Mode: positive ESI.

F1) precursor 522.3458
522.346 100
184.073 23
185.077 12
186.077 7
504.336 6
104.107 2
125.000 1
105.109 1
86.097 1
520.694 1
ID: Best ion formula, uncertain: C26H51NO7P+. The selected precursor is its M+2 isotope peak. RT = 71 s

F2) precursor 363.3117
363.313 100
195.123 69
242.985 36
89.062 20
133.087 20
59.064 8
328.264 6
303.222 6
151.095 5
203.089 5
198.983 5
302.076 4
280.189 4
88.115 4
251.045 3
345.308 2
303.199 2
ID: [M+H]+ of C20H42O5; a weak lead is 3,6,9,12-Tetraoxatetracosan-1-ol, CCCCCCCCCCCCOCCOCCOCCOCCO or something close to it. This scan alone may not settle the call. RT = 105 s.
Annotated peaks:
- 195.123 C8H19O5+
- 363.313 C20H43O5+ precursor
Chance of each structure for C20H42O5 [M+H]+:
- 3,6,9,12-Tetraoxatetracosan-1-ol, CCCCCCCCCCCCOCCOCCOCCOCCO: 0.36
- not listed: 0.64

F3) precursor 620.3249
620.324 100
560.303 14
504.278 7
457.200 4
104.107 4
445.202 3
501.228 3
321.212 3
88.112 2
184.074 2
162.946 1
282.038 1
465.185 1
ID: Neutral losses: C2H4O2 to 560.303. Small ions: 104.107 C5H14NO+, 88.112 C5H14N+. Formula: undetermined. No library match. RT = 104 s

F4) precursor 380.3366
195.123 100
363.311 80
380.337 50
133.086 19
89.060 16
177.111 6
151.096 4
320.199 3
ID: Likely 3,6,9,12-Tetraoxatetracosan-1-ol, CCCCCCCCCCCCOCCOCCOCCOCCO or a close isomer (C20H42O5, [M+NH4]+). RT = 105 s.
Annotated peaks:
- 151.096 C6H15O4+
- 195.123 C8H19O5+
- 363.311 C20H43O5+ loss of NH3
- 380.337 C20H46NO5+ precursor
Chance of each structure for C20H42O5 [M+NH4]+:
- 3,6,9,12-Tetraoxatetracosan-1-ol, CCCCCCCCCCCCOCCOCCOCCOCCO: 0.79
- 2-[2-[2-[2-(3-methylundecoxy)ethoxy]ethoxy]ethoxy]ethanol, CCCCCCCCC(C)CCOCCOCCOCCOCCO: 0.04
- not listed: 0.17

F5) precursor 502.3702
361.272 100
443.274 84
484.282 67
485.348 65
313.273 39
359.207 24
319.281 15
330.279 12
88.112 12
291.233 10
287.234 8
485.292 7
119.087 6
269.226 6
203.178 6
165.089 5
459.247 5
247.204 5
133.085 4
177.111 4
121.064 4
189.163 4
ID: Small ions: 119.087 C9H11+, 88.112 C5H14N+. Formula: undetermined. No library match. RT = 85 s

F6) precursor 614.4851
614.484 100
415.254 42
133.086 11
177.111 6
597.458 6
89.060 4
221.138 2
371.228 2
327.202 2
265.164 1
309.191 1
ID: C31H68NO10+; most likely C31H64O10 as [M+NH4]+. No structure assigned. RT = 109 s.
Annotated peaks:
- 89.060 C4H9O2+
- 133.086 C6H13O3+
- 177.111 C8H17O4+
- 221.138 C10H21O5+
- 371.228 C16H35O9+
- 415.254 C18H39O10+
- 597.458 C31H65O10+ loss of NH3
- 614.484 C31H68NO10+ precursor
Chance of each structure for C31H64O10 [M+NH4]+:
- CCCCCCCCCCCCCOCCOCCOCCOCCOCCOCCOCCOCCOCCO: 0.05
- CCCCCCCC(CCCCC)OCCOCCOCCOCCOCCOCCOCCOCCOCCO: 0.05
- CCCCCCCCCCCC(C)OCCOCCOCCOCCOCCOCCOCCOCCOCCO (in silico): 0.03
- not listed: 0.87

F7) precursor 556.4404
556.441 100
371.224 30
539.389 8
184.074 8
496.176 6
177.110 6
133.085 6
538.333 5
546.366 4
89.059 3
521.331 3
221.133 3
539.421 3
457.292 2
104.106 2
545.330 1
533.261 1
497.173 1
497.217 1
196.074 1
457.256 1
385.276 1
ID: Best ion formula, uncertain: C28H62NO9+. This scan alone may not settle the call. RT = 71 s

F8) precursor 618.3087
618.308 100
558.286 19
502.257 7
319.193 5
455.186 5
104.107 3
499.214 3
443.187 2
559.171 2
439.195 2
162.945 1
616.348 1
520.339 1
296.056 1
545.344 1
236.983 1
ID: Neutral losses: C2H4O2 to 558.286. Small ions: 104.107 C5H14NO+. Formula: undetermined. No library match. RT = 77 s

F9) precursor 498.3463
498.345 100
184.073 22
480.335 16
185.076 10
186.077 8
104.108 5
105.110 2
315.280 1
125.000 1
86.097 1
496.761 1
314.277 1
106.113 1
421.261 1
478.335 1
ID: Neutral losses: H2O to 480.335. Small ions: 104.108 C5H14NO+, 86.097 C5H12N+. Formula: undetermined. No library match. RT = 92 s

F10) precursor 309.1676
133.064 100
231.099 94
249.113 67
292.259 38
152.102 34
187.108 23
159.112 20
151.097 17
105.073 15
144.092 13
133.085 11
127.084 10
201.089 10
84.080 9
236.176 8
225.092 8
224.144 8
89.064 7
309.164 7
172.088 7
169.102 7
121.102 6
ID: Small ions: 169.102 C13H13+, 121.102 C9H13+, 84.080 C5H10N+. Formula: undetermined. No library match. RT = 72 s

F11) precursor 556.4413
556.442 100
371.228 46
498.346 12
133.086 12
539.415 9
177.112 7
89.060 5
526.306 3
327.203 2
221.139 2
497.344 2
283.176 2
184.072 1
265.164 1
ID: Likely Octaethylene glycol monododecyl ether, CCCCCCCCCCCCOCCOCCOCCOCCOCCOCCOCCOCCO or a close isomer (C28H58O9, [M+NH4]+). Class: Organooxygen compounds. RT = 93 s.
Annotated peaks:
- 89.060 C4H9O2+
- 133.086 C6H13O3+
- 177.112 C8H17O4+
- 221.139 C10H21O5+
- 327.203 C14H31O8+
- 371.228 C16H35O9+
- 539.415 C28H59O9+ loss of NH3
- 556.442 C28H62NO9+ precursor
Chance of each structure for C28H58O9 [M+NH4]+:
- Octaethylene glycol monododecyl ether, CCCCCCCCCCCCOCCOCCOCCOCCOCCOCCOCCOCCO: 0.70
- not listed: 0.30

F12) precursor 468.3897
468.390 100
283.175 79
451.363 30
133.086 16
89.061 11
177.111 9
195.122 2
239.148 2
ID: [M+NH4]+ of C24H50O7; a weak lead is Hexaethylene glycol monododecyl ether, CCCCCCCCCCCCOCCOCCOCCOCCOCCOCCO or something close to it. Class: Organooxygen compounds. RT = 98 s.
Annotated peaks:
- 283.175 C12H27O7+
- 451.363 C24H51O7+ loss of NH3
- 468.390 C24H54NO7+ precursor
Chance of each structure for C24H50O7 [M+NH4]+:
- Hexaethylene glycol monododecyl ether, CCCCCCCCCCCCOCCOCCOCCOCCOCCOCCO: 0.27
- CCCCCCCCCCC(C)OCCOCCOCCOCCOCCOCCO (in silico): 0.04
- CCCCCCCC(CCCC)OCCOCCOCCOCCOCCOCCO: 0.03
- not listed: 0.66

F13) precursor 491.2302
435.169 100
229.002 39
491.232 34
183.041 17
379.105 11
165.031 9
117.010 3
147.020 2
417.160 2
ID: Best ion formula, uncertain: C23H41O7P2+. RT = 103 s.
Annotated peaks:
- 165.031 C5H10O4P+
- 229.002 C5H11O6P2+
- 379.105 C15H25O7P2+
- 435.169 C19H33O7P2+ loss of C4H8
- 491.232 C23H41O7P2+ precursor

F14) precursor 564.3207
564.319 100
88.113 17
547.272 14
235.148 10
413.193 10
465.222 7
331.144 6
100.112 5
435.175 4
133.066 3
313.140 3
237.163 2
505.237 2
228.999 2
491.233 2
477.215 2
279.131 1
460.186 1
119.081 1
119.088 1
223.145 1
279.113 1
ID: Small ions: 119.081 C4H11N2O2+, 100.112 C6H14N+, 88.113 C5H14N+. Formula: undetermined. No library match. RT = 106 s

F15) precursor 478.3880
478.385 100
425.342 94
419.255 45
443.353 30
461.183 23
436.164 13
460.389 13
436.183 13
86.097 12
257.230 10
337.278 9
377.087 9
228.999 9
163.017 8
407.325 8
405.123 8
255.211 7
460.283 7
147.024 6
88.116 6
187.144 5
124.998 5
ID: Best ion formula, uncertain: C29H52NO4+. This scan alone may not settle the call. RT = 92 s.
Annotated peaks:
- 86.097 C5H12N+
- 255.211 C19H27+
- 425.342 C29H45O2+ loss of 2 H2O + NH3
- 443.353 C29H47O3+ loss of H2O + NH3
- 478.385 C29H52NO4+ precursor

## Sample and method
Organism: Rattus norvegicus
Sex: Female
Material: plasma
Time: 106 week of age
Method: RP LC-QTOF
Strain: low responder to training (LRT)
Treatment: untrained control
Title: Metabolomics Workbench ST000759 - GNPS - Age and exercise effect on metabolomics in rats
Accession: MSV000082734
